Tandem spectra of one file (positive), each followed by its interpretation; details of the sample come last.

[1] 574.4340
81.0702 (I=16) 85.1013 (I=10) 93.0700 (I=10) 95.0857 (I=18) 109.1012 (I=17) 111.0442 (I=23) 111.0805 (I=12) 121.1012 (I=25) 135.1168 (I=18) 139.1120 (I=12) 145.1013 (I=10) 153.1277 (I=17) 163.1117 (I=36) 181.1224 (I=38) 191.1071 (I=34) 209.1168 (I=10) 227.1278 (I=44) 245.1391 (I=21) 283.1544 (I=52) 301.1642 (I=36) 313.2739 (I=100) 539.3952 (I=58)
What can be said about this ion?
Tentative composition C31H60NO8+. Retention time: 7.7 min.
Annotated peaks: 539.3952 C31H55O7+ (loss of H2O + NH3); 313.2739 C19H37O3+; 301.1642 C15H25O6+; 283.1544 C15H23O5+; 245.1391 C12H21O5+; 227.1278 C12H19O4+; 209.1168 C12H17O3+; 191.1071 C12H15O2+; 181.1224 C11H17O2+; 163.1117 C11H15O+; 153.1277 C10H17O+; 139.1120 C9H15O+; 135.1168 C10H15+; 111.0805 C7H11O+; 111.0442 C6H7O2+; 109.1012 C8H13+; 95.0857 C7H11+; 93.0700 C7H9+; 85.1013 C6H13+; 81.0702 C6H9+

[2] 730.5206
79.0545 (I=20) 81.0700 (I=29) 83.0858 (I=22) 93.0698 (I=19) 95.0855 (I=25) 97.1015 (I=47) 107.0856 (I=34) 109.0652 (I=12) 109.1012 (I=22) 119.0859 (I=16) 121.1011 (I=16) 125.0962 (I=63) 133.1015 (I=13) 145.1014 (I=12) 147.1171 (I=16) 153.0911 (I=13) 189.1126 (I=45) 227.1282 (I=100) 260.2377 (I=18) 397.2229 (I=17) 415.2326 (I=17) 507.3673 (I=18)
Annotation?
Fragments with one fitting formula: 119.0859 C9H11+, 109.1012 C8H13+, 109.0652 C7H9O+, 107.0856 C8H11+, 97.1015 C7H13+, 95.0855 C7H11+, 93.0698 C7H9+, 83.0858 C6H11+, 81.0700 C6H9+, 79.0545 C6H7+. No formula scored well. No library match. Retention time: 7.5 min.

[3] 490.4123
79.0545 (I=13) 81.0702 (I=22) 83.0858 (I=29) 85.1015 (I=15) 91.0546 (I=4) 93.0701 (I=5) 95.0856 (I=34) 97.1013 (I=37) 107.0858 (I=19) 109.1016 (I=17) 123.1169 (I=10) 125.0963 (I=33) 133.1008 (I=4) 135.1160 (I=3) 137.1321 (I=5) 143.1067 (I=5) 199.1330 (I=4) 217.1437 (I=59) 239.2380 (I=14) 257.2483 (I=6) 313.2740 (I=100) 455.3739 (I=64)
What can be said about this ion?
Tentative composition C27H56NO6+. Retention time: 7.8 min.
Annotated peaks: 455.3739 C27H51O5+ (loss of H2O + NH3); 313.2740 C19H37O3+; 257.2483 C16H33O2+; 239.2380 C16H31O+; 217.1437 C11H21O4+; 143.1067 C8H15O2+; 137.1321 C10H17+; 123.1169 C9H15+; 109.1016 C8H13+; 107.0858 C8H11+; 97.1013 C7H13+; 95.0856 C7H11+; 93.0701 C7H9+; 85.1015 C6H13+; 83.0858 C6H11+; 81.0702 C6H9+; 79.0545 C6H7+

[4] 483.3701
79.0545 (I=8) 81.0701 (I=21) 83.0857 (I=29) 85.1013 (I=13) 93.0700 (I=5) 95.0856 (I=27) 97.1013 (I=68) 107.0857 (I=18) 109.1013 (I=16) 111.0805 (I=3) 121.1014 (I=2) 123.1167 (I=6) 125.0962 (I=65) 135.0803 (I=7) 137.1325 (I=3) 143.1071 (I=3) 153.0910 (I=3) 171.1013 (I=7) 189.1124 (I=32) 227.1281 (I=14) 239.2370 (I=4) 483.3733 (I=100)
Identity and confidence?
Tentative formulas, best first: C28H51O6+ 0.51. The first would be C28H50O6 as [M+H]+. Assuming C28H51O6+: fragments: 239.2370 C16H31O+, 227.1281 C12H19O4+, 189.1124 C9H17O4+, 171.1013 C9H15O3+, 153.0910 C9H13O2+, 143.1071 C8H15O2+, 123.1167 C9H15+, 111.0805 C7H11O+, 109.1013 C8H13+, 107.0857 C8H11+, 97.1013 C7H13+, 95.0856 C7H11+, 93.0700 C7H9+, 85.1013 C6H13+, 83.0857 C6H11+, 81.0701 C6H9+, 79.0545 C6H7+. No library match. Retention time: 7.7 min.

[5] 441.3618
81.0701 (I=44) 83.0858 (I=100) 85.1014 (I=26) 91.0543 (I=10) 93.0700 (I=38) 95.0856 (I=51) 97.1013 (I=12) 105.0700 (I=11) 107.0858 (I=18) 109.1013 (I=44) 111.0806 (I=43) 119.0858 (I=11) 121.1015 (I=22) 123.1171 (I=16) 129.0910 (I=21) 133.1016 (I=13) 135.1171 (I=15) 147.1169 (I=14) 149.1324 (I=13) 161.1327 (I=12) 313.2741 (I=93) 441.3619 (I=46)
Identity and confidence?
Fragments with one fitting formula: 161.1327 C12H17+, 149.1324 C11H17+, 135.1171 C10H15+, 129.0910 C7H13O2+, 123.1171 C9H15+, 119.0858 C9H11+, 111.0806 C7H11O+, 109.1013 C8H13+, 107.0858 C8H11+, 105.0700 C8H9+, 97.1013 C7H13+, 95.0856 C7H11+, 93.0700 C7H9+, 91.0543 C7H7+, 85.1014 C6H13+, 83.0858 C6H11+, 81.0701 C6H9+. No formula scored well. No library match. Retention time: 7.6 min.

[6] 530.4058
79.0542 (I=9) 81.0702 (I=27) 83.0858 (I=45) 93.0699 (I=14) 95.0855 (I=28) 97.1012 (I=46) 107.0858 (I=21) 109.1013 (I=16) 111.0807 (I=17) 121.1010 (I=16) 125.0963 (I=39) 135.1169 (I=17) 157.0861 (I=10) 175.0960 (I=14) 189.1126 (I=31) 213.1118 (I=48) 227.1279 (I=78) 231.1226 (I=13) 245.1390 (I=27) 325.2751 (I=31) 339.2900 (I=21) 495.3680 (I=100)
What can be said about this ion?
Tentative composition C29H56NO7+. Retention time: 7.7 min.
Annotated peaks: 495.3680 C29H51O6+ (loss of H2O + NH3); 339.2900 C21H39O3+; 325.2751 C20H37O3+; 245.1390 C12H21O5+; 231.1226 C11H19O5+; 227.1279 C12H19O4+; 213.1118 C11H17O4+; 189.1126 C9H17O4+; 175.0960 C8H15O4+; 157.0861 C8H13O3+; 135.1169 C10H15+; 111.0807 C7H11O+; 109.1013 C8H13+; 107.0858 C8H11+; 97.1012 C7H13+; 95.0855 C7H11+; 93.0699 C7H9+; 83.0858 C6H11+; 81.0702 C6H9+; 79.0542 C6H7+

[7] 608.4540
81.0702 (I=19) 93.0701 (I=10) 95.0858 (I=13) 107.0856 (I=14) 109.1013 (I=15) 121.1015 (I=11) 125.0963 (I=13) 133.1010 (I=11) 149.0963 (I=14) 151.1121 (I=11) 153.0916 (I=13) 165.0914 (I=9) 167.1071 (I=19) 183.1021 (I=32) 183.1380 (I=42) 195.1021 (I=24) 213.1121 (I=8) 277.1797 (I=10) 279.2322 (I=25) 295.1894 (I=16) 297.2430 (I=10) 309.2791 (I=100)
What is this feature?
Tentative formulas, best first: C35H62NO7+ 0.71. Assuming C35H62NO7+: peaks explained: 309.2791 C20H37O2+, 297.2430 C18H33O3+, 295.1894 C17H27O4+, 279.2322 C18H31O2+, 277.1797 C17H25O3+, 213.1121 C11H17O4+, 195.1021 C11H15O3+, 183.1380 C11H19O2+, 183.1021 C10H15O3+, 167.1071 C10H15O2+, 165.0914 C10H13O2+, 153.0916 C9H13O2+, 151.1121 C10H15O+, 109.1013 C8H13+, 107.0856 C8H11+, 95.0858 C7H11+, 93.0701 C7H9+, 81.0702 C6H9+. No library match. Retention time: 7.6 min.

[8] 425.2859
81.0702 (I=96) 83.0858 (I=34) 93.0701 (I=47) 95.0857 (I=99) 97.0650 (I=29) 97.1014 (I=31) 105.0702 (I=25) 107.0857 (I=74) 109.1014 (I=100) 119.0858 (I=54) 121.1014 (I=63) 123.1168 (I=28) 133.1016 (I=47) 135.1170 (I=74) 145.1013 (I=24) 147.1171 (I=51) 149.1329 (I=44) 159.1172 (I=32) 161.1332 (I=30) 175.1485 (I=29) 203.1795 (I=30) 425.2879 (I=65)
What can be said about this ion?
Fragments with one fitting formula: 161.1332 C12H17+, 159.1172 C12H15+, 149.1329 C11H17+, 135.1170 C10H15+, 123.1168 C9H15+, 119.0858 C9H11+, 109.1014 C8H13+, 107.0857 C8H11+, 105.0702 C8H9+, 97.1014 C7H13+, 97.0650 C6H9O+, 95.0857 C7H11+, 93.0701 C7H9+, 83.0858 C6H11+, 81.0702 C6H9+. Tentative formulas, best first: C31H37O+ 0.45. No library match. Retention time: 7.4 min.

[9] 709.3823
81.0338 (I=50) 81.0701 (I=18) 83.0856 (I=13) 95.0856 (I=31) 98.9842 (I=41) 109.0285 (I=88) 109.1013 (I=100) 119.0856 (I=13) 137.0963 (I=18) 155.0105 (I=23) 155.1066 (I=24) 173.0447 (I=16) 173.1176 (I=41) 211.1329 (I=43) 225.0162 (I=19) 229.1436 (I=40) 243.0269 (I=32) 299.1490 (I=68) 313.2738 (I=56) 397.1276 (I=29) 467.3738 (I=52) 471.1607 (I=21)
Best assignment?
Fragments with one fitting formula: 173.1176 C9H17O3+, 137.0963 C9H13O+, 119.0856 C9H11+, 109.1013 C8H13+, 109.0285 C6H5O2+, 95.0856 C7H11+, 83.0856 C6H11+, 81.0701 C6H9+, 81.0338 C5H5O+. No formula scored well. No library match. Retention time: 7.7 min.

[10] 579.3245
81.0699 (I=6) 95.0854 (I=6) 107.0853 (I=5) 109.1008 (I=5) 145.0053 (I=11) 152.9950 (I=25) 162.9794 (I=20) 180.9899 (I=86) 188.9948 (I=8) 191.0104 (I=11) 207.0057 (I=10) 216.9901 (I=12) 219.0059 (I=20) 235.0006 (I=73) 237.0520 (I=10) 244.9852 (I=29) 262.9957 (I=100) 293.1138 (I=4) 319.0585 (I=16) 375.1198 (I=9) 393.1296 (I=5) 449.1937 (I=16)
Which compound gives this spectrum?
Fragments with one fitting formula: 95.0854 C7H11+, 81.0699 C6H9+. No formula scored well. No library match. Retention time: 7.5 min.

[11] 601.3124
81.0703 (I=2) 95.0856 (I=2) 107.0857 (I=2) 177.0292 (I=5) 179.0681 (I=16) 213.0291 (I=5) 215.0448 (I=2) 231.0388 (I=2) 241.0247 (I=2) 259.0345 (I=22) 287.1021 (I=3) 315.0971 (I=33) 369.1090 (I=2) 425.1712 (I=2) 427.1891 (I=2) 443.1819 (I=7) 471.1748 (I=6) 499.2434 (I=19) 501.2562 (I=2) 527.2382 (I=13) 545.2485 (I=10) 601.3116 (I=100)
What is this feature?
C28H51NaO10P+; most likely C28H51O10P as [M+Na]+. No structure assigned. Retention time: 7.4 min.
Annotated peaks: 601.3116 C28H51NaO10P+ precursor; 545.2485 C24H43NaO10P+ (loss of C4H8); 527.2382 C24H41NaO9P+ (loss of C4H10O); 499.2434 C23H41NaO8P+; 471.1748 C20H33NaO9P+; 443.1819 C19H33NaO8P+; 425.1712 C19H31NaO7P+; 369.1090 C15H23NaO7P+; 315.0971 C12H21NaO6P+; 287.1021 C11H21NaO5P+; 259.0345 C8H13NaO6P+; 241.0247 C8H11NaO5P+; 231.0388 C7H13NaO5P+; 215.0448 C7H13NaO4P+; 213.0291 C7H11NaO4P+; 179.0681 C8H12NaO3+; 177.0292 C4H11NaO4P+; 107.0857 C8H11+; 95.0856 C7H11+; 81.0703 C6H9+

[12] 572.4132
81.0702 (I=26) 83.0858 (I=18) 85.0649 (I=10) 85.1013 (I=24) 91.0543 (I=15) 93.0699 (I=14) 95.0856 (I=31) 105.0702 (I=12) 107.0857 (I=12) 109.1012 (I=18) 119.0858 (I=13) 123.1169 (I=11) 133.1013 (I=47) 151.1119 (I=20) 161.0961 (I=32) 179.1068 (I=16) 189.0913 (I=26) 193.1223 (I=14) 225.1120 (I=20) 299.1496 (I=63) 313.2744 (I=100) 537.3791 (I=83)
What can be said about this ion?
Tentative composition C31H58NO8+. Retention time: 7.7 min.
Annotated peaks: 537.3791 C31H53O7+ (loss of H2O + NH3); 313.2744 C19H37O3+; 299.1496 C15H23O6+; 225.1120 C12H17O4+; 193.1223 C12H17O2+; 189.0913 C12H13O2+; 179.1068 C11H15O2+; 161.0961 C11H13O+; 151.1119 C10H15O+; 123.1169 C9H15+; 119.0858 C9H11+; 109.1012 C8H13+; 107.0857 C8H11+; 105.0702 C8H9+; 95.0856 C7H11+; 93.0699 C7H9+; 91.0543 C7H7+; 85.1013 C6H13+; 85.0649 C5H9O+; 83.0858 C6H11+; 81.0702 C6H9+

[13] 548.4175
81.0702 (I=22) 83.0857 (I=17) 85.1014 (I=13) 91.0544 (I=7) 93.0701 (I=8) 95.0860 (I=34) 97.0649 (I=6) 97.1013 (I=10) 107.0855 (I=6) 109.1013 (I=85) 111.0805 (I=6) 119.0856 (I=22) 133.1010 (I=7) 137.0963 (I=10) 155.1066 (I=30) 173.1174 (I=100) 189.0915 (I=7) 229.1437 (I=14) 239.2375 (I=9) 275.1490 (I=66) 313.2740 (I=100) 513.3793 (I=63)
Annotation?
Neutral losses: H2O + NH3 to 513.3793. Fragments with one fitting formula: 173.1174 C9H17O3+, 137.0963 C9H13O+, 119.0856 C9H11+, 111.0805 C7H11O+, 109.1013 C8H13+, 107.0855 C8H11+, 97.1013 C7H13+, 97.0649 C6H9O+, 95.0860 C7H11+, 93.0701 C7H9+, 91.0544 C7H7+, 85.1014 C6H13+, 83.0857 C6H11+, 81.0702 C6H9+. Tentative formulas, best first: C29H58NO8+ 0.41. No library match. Retention time: 7.5 min.

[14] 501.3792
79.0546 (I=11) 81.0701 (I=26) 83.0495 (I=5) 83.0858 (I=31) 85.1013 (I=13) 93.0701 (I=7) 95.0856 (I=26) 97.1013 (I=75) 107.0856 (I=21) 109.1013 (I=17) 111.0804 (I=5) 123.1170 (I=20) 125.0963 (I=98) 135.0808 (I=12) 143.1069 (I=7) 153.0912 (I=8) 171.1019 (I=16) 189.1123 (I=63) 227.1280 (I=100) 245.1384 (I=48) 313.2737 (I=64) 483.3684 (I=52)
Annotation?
Tentative composition C28H53O7+. Retention time: 7.7 min.
Annotated peaks: 483.3684 C28H51O6+ (loss of H2O); 313.2737 C19H37O3+; 245.1384 C12H21O5+; 227.1280 C12H19O4+; 189.1123 C9H17O4+; 171.1019 C9H15O3+; 153.0912 C9H13O2+; 143.1069 C8H15O2+; 123.1170 C9H15+; 111.0804 C7H11O+; 109.1013 C8H13+; 107.0856 C8H11+; 97.1013 C7H13+; 95.0856 C7H11+; 93.0701 C7H9+; 85.1013 C6H13+; 83.0858 C6H11+; 83.0495 C5H7O+; 81.0701 C6H9+; 79.0546 C6H7+

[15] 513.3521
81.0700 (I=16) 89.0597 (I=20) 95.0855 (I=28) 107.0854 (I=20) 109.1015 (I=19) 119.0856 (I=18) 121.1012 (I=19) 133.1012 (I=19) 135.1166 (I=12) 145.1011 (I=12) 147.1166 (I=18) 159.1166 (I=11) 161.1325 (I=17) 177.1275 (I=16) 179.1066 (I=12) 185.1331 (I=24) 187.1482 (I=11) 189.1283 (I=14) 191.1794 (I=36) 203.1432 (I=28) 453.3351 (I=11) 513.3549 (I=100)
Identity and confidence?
C30H50NaO5+; most likely C30H50O5 as [M+Na]+. No structure assigned. Retention time: 7.6 min.
Annotated peaks: 513.3549 C30H50NaO5+ precursor; 453.3351 C28H46NaO3+ (loss of C2H4O2); 203.1432 C14H19O+; 191.1794 C14H23+; 189.1283 C13H17O+; 187.1482 C14H19+; 185.1331 C14H17+; 179.1066 C11H15O2+; 177.1275 C12H17O+; 161.1325 C12H17+; 159.1166 C12H15+; 135.1166 C10H15+; 119.0856 C9H11+; 109.1015 C8H13+; 107.0854 C8H11+; 95.0855 C7H11+; 81.0700 C6H9+

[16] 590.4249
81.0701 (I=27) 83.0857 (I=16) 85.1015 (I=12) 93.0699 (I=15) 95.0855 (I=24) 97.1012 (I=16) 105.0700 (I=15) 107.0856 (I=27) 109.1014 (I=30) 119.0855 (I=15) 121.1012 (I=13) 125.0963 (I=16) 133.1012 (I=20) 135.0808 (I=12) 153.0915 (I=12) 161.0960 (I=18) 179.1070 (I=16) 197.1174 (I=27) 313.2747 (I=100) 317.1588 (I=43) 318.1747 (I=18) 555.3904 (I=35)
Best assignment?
C31H60NO9+; most likely C31H56O9 as [M+NH4]+. No structure assigned. A better scan would help confirm this. Retention time: 7.4 min.
Annotated peaks: 555.3904 C31H55O8+ (loss of H2O + NH3); 317.1588 C15H25O7+; 313.2747 C19H37O3+; 197.1174 C11H17O3+; 179.1070 C11H15O2+; 161.0960 C11H13O+; 153.0915 C9H13O2+; 119.0855 C9H11+; 109.1014 C8H13+; 107.0856 C8H11+; 105.0700 C8H9+; 97.1012 C7H13+; 95.0855 C7H11+; 93.0699 C7H9+; 85.1015 C6H13+; 83.0857 C6H11+; 81.0701 C6H9+

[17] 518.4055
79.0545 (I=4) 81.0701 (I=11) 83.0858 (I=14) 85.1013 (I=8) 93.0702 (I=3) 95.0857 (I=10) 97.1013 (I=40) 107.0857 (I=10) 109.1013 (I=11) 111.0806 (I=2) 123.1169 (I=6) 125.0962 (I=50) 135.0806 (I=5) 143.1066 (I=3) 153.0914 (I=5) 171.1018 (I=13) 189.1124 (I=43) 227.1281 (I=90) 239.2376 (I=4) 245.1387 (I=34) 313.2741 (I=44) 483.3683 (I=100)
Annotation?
Tentative composition C28H56NO7+. Retention time: 7.7 min.
Annotated peaks: 483.3683 C28H51O6+ (loss of H2O + NH3); 313.2741 C19H37O3+; 245.1387 C12H21O5+; 227.1281 C12H19O4+; 189.1124 C9H17O4+; 171.1018 C9H15O3+; 153.0914 C9H13O2+; 123.1169 C9H15+; 109.1013 C8H13+; 107.0857 C8H11+; 97.1013 C7H13+; 95.0857 C7H11+; 85.1013 C6H13+; 83.0858 C6H11+; 81.0701 C6H9+

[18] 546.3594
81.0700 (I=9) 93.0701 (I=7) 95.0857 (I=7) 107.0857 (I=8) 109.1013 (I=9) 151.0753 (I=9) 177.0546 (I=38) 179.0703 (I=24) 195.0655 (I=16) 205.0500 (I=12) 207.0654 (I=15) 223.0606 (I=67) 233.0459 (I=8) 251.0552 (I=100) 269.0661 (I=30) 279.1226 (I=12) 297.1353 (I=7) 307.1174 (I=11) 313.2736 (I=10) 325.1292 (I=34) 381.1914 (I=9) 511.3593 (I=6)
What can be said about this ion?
Fragments with one fitting formula: 109.1013 C8H13+, 107.0857 C8H11+, 95.0857 C7H11+, 93.0701 C7H9+, 81.0700 C6H9+. No formula scored well. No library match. Retention time: 7.6 min.

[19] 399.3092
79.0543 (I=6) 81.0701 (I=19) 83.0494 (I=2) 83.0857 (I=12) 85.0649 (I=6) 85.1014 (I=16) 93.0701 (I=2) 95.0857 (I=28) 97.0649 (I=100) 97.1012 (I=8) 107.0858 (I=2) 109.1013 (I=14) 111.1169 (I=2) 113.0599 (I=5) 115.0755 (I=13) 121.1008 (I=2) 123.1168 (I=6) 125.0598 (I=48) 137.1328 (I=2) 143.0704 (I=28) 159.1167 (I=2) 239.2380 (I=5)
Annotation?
Tentative composition C23H43O5+. Retention time: 7.7 min.
Annotated peaks: 239.2380 C16H31O+; 143.0704 C7H11O3+; 125.0598 C7H9O2+; 123.1168 C9H15+; 115.0755 C6H11O2+; 113.0599 C6H9O2+; 109.1013 C8H13+; 97.1012 C7H13+; 97.0649 C6H9O+; 95.0857 C7H11+; 85.1014 C6H13+; 85.0649 C5H9O+; 83.0857 C6H11+; 81.0701 C6H9+; 79.0543 C6H7+

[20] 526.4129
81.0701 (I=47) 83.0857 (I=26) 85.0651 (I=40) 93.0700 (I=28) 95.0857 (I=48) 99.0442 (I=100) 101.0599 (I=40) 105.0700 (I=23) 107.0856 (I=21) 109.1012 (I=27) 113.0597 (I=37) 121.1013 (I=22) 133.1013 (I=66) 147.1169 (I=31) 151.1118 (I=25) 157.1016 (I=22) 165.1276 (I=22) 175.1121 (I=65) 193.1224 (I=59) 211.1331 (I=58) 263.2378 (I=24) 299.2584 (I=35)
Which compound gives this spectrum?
C30H56NO6+; most likely C30H52O6 as [M+NH4]+. No structure assigned. A better scan would help confirm this. Retention time: 7.5 min.
Annotated peaks: 299.2584 C18H35O3+; 263.2378 C18H31O+; 211.1331 C12H19O3+; 193.1224 C12H17O2+; 175.1121 C12H15O+; 165.1276 C11H17O+; 157.1016 C12H13+; 151.1118 C10H15O+; 113.0597 C6H9O2+; 109.1012 C8H13+; 107.0856 C8H11+; 105.0700 C8H9+; 101.0599 C5H9O2+; 99.0442 C5H7O2+; 95.0857 C7H11+; 93.0700 C7H9+; 85.0651 C5H9O+; 83.0857 C6H11+; 81.0701 C6H9+

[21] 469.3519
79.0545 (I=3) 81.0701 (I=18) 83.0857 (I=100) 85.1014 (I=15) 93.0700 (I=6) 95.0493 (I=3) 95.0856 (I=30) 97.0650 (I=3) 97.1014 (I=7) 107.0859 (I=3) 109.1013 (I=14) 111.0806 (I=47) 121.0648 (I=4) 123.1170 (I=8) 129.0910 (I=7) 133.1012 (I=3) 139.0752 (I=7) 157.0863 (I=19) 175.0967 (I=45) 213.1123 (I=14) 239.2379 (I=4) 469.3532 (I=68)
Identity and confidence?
Tentative composition C27H49O6+. Retention time: 7.6 min.
Annotated peaks: 469.3532 C27H49O6+ precursor; 213.1123 C11H17O4+; 175.0967 C8H15O4+; 157.0863 C8H13O3+; 139.0752 C8H11O2+; 129.0910 C7H13O2+; 123.1170 C9H15+; 111.0806 C7H11O+; 109.1013 C8H13+; 97.1014 C7H13+; 95.0856 C7H11+; 93.0700 C7H9+; 85.1014 C6H13+; 83.0857 C6H11+; 81.0701 C6H9+

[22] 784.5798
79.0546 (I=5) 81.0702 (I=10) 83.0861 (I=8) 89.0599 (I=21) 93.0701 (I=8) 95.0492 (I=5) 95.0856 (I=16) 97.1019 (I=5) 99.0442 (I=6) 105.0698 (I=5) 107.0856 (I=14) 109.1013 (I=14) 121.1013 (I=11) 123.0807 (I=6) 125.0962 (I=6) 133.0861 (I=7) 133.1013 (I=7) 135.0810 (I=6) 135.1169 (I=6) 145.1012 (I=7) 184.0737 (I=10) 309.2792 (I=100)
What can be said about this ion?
C40H82NO13+; most likely C40H78O13 as [M+NH4]+. No structure assigned. A better scan would help confirm this. Retention time: 7.6 min.
Annotated peaks: 309.2792 C20H37O2+; 135.1169 C10H15+; 109.1013 C8H13+; 107.0856 C8H11+; 105.0698 C8H9+; 99.0442 C5H7O2+; 97.1019 C7H13+; 95.0856 C7H11+; 95.0492 C6H7O+; 93.0701 C7H9+; 89.0599 C4H9O2+; 83.0861 C6H11+; 81.0702 C6H9+; 79.0546 C6H7+
Chance of each structure for C40H78O13 [M+NH4]+: 0.18 CCCCCCCCC=CCCCCCCCC(=O)OCCOCCOCCOCCOCCOCCOCCOCCOCCOCCOCCO (in silico); 0.82 not listed

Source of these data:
Mass spectrometer: Q Exactive
Run type: blank
Study: Homechem LCMS data
Accession: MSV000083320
